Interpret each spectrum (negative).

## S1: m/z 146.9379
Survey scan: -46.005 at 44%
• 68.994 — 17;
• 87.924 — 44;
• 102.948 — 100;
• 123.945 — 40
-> Likely iron adduct ion: FeC2H3O4-. Eluted at 31 s. CE 57.

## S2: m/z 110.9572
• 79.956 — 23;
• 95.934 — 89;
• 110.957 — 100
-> [M-H]- of CH4O2S2; best candidate, uncertain: (sulfanylsulfonyl)methane, CS(=O)(=O)S. Class: Sulfonyls. Eluted at 35 s. CE 57.
Candidates for CH4O2S2 [M-H]-, with the chance of each: (sulfanylsulfonyl)methane, CS(=O)(=O)S 0.53; sulfinosulfanylmethane, CSS(=O)O 0.14; none of these 0.33

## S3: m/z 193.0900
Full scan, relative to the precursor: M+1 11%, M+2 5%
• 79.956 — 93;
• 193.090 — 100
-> [M-H]- of C8H18O3S; best candidate, uncertain: octane-1-sulfonic acid, CCCCCCCCS(=O)(=O)O. Class: Organic sulfonic acids and derivatives. This scan alone may not settle the call. Eluted at 34 s. CE 57.
Candidates for C8H18O3S [M-H]-, with the chance of each: octane-1-sulfonic acid, CCCCCCCCS(=O)(=O)O 0.63; none of these 0.37

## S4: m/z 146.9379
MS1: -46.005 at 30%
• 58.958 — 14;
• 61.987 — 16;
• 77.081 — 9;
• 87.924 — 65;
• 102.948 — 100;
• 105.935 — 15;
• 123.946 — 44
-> Reads as inorganic or metal-containing ion. Eluted at 26 s. CE 57.

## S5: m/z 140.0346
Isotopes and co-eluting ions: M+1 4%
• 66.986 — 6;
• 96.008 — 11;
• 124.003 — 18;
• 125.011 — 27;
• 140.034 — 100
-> Ion C6H6NO3-, likely [M-H]- of C6H7NO3; structure open. Eluted at 28 s. CE 57.
Annotated peaks: 140.034: C6H6NO3- (precursor); 96.008: C4H2NO2- (C2H4O lost)

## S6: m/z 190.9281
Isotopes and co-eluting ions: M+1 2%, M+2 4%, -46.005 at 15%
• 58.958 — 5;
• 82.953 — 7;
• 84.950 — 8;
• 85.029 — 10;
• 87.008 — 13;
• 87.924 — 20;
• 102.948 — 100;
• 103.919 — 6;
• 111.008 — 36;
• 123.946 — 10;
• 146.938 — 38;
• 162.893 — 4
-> Reads as inorganic or metal-containing ion. Eluted at 34 s. CE 57.

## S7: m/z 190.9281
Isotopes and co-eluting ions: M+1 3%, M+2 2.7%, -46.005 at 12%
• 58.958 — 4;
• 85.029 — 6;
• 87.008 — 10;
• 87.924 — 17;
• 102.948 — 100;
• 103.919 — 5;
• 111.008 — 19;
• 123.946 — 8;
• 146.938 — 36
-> Reads as inorganic or metal-containing ion. Eluted at 29 s. CE 57.

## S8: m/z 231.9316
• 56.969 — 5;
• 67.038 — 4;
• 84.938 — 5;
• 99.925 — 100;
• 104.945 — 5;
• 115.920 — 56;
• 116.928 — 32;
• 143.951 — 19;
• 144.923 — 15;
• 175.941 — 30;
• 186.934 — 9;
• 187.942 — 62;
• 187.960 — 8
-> Reads as inorganic or metal-containing ion. Eluted at 27 s. CE 57.

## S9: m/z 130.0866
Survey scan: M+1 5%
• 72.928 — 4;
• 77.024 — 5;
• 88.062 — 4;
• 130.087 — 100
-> Ion formula probably C6H12NO2-. Eluted at 25 s. CE 57.

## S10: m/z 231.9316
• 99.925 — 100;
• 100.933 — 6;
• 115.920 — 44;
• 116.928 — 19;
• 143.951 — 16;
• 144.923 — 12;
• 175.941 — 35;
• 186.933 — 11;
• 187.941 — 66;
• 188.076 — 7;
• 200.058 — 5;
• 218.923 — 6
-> Reads as inorganic or metal-containing ion. Eluted at 31 s. CE 57.

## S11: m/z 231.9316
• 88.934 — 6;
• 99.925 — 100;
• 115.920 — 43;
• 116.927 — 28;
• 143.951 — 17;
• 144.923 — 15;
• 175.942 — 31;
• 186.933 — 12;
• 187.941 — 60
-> Reads as inorganic or metal-containing ion. Eluted at 35 s. CE 57.

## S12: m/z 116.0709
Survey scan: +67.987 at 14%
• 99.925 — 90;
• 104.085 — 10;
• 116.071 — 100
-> Composition C5H10NO2-; not identified further. This scan alone may not settle the call. Eluted at 35 s. CE 57.

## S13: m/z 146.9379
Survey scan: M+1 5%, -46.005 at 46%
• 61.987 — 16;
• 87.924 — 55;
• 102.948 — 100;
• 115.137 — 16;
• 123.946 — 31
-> Reads as inorganic or metal-containing ion. Eluted at 35 s. CE 57.

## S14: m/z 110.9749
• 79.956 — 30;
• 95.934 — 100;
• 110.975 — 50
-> Reads as inorganic or metal-containing ion. The spectrum may be mixed. Eluted at 36 s. CE 57.

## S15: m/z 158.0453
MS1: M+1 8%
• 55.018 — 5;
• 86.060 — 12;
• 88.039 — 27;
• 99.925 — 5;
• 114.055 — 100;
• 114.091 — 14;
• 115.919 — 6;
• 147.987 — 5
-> Ion C6H8NO4-, likely [M-H]- of C6H9NO4; structure open. Eluted at 37 s. CE 57.
Annotated peaks: 114.055: C5H8NO2- (CO2 lost); 88.039: C3H6NO2- (C3H2O2 lost); 86.060: C4H8NO- (C2O3 lost); 55.018: C3H3O- (C3H5NO3 lost)
Candidates for C6H9NO4 [M-H]-, with the chance of each: 2-(2-oxopropanoylamino)propanoic acid, CC(=O)C(=O)NC(C)C(=O)O 0.30; none of these 0.70

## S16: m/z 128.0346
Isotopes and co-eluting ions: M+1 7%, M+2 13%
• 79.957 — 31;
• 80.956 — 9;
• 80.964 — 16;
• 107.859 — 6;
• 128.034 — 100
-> Ion formula probably C5H6NO3-. Eluted at 31 s. CE 57.

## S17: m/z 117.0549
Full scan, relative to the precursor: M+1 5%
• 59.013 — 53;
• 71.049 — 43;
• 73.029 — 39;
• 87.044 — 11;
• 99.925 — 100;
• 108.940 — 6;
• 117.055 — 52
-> Composition C5H9O3-; not identified further. Eluted at 32 s. CE 57.
Annotated peaks: 117.055: C5H9O3- (precursor); 87.044: C4H7O2- (CH2O lost); 73.029: C3H5O2- (C2H4O lost); 71.049: C4H7O- (CH2O2 lost); 59.013: C2H3O2- (C3H6O lost)

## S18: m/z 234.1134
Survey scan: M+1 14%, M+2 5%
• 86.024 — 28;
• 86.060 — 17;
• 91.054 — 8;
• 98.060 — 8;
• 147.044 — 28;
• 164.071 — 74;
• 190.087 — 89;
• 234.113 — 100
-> Likely Phe-C4:0, CCCC(=O)NC(Cc1ccccc1)C(=O)O (C13H17NO3, [M-H]-). Class: Carboxylic acids and derivatives. Eluted at 35 s. CE 57.
Annotated peaks: 234.113: C13H16NO3- (precursor); 190.087: C11H12NO2- (C2H4O lost); 164.071: C9H10NO2- (*NC(Cc1ccccc1)C(=O)O); 147.044: C9H7O2- (*C(Cc1ccccc1)C(=O)O); 98.060: C5H8NO- (C8H8O2 lost); 91.054: C7H7- (*Cc1ccccc1); 86.060: C4H8NO- (*NC(=O)CCC); 86.024: C3H4NO2- (C10H12O lost)
Candidates for C13H17NO3 [M-H]-, with the chance of each: Phe-C4:0, CCCC(=O)NC(Cc1ccccc1)C(=O)O 0.80; 2-(2-methylpropanoylamino)-3-phenylpropanoic acid, CC(C)C(=O)NC(Cc1ccccc1)C(=O)O 0.10; none of these 0.10

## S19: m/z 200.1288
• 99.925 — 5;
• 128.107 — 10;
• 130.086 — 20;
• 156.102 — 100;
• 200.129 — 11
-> Ion C10H18NO3-, likely [M-H]- of C10H19NO3; structure open. Class: Carboxylic acids and derivatives. The spectrum may be mixed. Eluted at 33 s. CE 57.
Annotated peaks: 200.129: C10H18NO3- (precursor); 156.102: C8H14NO2- (C2H4O lost); 130.086: C6H12NO2- (C4H6O lost); 128.107: C7H14NO- (C3H4O2 lost)

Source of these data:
Instrument: Thermo Q Exactive HF hybrid Orbitrap
Preparation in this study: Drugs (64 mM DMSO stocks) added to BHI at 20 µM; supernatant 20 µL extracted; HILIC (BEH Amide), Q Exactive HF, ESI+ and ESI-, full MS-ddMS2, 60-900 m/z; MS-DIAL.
Sample metadata: dose: 20 µM; run type: medium control; medium: Brain Heart Infusion; material: bacterial growth medium; treatment: vehicle (DMSO)
Title: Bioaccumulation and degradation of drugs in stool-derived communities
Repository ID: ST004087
